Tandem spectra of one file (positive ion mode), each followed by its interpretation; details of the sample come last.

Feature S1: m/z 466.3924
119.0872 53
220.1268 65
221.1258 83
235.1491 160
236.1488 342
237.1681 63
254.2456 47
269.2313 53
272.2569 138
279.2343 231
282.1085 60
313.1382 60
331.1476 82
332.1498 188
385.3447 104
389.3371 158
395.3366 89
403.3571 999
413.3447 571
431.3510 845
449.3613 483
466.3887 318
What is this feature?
Fragments: 449.3613 C28H49O4+, 431.3510 C28H47O3+, 413.3447 C28H45O2+, 403.3571 C27H47O2+, 279.2343 C18H31O2+, 235.1491 C18H19+. Best ion formula, uncertain: C28H52NO4+. RT = 2.0 min.
Possible structures for C28H48O4 [M+NH4]+ (probability): CC(C)CCCC(C)C1CCC2C(CC(=O)O)C(C3(C)CCC(O)CC3=O)CCC2(C)C1, p=11%; octacos-18-ene-2,3,10,16-tetrone, CCCCCCCCCC=CCC(=O)CCCCCC(=O)CCCCCCC(=O)C(C)=O, p=7%; something else, p=82%

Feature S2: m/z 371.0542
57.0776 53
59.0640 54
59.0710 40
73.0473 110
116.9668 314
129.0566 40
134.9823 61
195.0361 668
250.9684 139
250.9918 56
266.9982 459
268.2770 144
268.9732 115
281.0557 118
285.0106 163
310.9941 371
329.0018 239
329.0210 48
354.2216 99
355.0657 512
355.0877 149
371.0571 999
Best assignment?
Likely siloxane background ion. RT = 2.1 min

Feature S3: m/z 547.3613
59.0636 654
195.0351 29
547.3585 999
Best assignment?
Best ion formula, uncertain: C27H56KO8+. This ion alone may not settle the call. RT = 2.1 min

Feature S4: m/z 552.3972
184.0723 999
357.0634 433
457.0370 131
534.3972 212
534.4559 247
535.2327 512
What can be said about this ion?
Best ion formula, uncertain: C28H59NO7P+. A better scan would help confirm this. RT = 3.3 min

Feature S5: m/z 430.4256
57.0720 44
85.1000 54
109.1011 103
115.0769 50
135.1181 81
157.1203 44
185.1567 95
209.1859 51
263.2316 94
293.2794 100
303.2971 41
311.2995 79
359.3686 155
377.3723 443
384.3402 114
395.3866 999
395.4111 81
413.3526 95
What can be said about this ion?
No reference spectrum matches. No confident formula. Small ions: 135.1181 C10H15+, 115.0769 C6H11O2+, 109.1011 C8H13+. RT = 3.8 min

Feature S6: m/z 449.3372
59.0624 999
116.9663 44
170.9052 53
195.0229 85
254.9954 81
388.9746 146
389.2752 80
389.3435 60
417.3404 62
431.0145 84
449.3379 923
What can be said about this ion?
Best ion formula, uncertain: C26H45N2O4+. A better scan would help confirm this. RT = 3.8 min

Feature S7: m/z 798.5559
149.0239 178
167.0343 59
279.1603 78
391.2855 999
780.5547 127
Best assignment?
Best ion formula, uncertain: C44H81NO9P+. A better scan would help confirm this. RT = 4.1 min

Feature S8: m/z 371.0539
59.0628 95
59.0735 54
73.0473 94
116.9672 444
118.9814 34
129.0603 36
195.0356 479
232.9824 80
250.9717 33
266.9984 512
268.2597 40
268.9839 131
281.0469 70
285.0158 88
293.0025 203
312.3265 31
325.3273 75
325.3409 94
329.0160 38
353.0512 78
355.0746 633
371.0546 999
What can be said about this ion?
Likely siloxane background ion. RT = 4.5 min

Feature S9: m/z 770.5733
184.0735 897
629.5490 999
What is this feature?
Best ion formula, uncertain: C43H81NO8P+. A better scan would help confirm this. RT = 7.3 min

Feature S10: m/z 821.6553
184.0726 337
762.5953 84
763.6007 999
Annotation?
Likely the lipid SM 41:2;O2 (C46H91N2O6P, [M+Na]+). This ion alone may not settle the call. RT = 7.5 min

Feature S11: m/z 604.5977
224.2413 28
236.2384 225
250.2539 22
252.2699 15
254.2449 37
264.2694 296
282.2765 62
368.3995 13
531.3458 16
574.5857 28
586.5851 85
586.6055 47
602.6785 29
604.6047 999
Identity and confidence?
Best ion formula, uncertain: C40H78NO2+. A better scan would help confirm this. RT = 8.6 min

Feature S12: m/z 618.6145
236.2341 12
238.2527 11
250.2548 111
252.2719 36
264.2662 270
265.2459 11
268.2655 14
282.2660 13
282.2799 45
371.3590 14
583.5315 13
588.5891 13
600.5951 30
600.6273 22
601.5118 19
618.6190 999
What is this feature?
Best ion formula, uncertain: C41H80NO2+. A better scan would help confirm this. RT = 8.8 min

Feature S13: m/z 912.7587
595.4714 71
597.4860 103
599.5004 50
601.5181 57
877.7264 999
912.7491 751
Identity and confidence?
Best ion formula, uncertain: C57H100NO7+. The selected precursor is its M+2 isotope peak. RT = 9.0 min

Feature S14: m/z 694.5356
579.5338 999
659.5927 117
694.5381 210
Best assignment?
Best ion formula, uncertain: C37H77NO8P+. The call may need more than this one scan. RT = 9.1 min

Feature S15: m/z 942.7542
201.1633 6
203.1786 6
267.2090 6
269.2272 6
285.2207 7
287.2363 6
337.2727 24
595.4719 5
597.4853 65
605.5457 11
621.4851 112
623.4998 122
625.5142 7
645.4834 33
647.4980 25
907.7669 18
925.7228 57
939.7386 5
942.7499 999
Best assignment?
Main product ions: 621.4851 C41H65O4+, 597.4853 C39H65O4+, 337.2727 C21H37O3+, 287.2363 C20H31O+, 285.2207 C20H29O+, 269.2272 C20H29+. The ion is C61H100NO6+. RT = 9.8 min

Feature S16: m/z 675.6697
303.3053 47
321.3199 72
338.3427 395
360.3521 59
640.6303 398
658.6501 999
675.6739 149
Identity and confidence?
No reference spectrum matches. Tentative formulas, best first: C44H87N2O2+ (score 0.26, explains 82%). Losses from the precursor: NH3 to 658.6501. RT = 9.9 min

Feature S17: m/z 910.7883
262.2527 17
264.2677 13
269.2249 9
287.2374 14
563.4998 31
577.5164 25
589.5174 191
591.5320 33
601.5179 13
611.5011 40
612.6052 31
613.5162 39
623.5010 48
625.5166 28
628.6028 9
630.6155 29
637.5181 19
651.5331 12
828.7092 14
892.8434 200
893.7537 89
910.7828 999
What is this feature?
Assigned ions: 623.5010 C41H67O4+, 589.5174 C38H69O4+. The ion is C58H104NO6+. Class: Glycerolipids. RT = 10.3 min

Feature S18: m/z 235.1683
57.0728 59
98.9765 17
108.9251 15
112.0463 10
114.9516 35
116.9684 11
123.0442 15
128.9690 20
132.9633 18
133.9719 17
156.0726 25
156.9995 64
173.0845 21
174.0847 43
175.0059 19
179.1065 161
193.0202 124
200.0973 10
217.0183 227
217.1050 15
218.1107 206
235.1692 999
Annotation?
Best ion formula, uncertain: C15H23O2+. The call may need more than this one scan. RT = 12.3 min

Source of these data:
Run type: pooled QC
Method: positive mode
Title: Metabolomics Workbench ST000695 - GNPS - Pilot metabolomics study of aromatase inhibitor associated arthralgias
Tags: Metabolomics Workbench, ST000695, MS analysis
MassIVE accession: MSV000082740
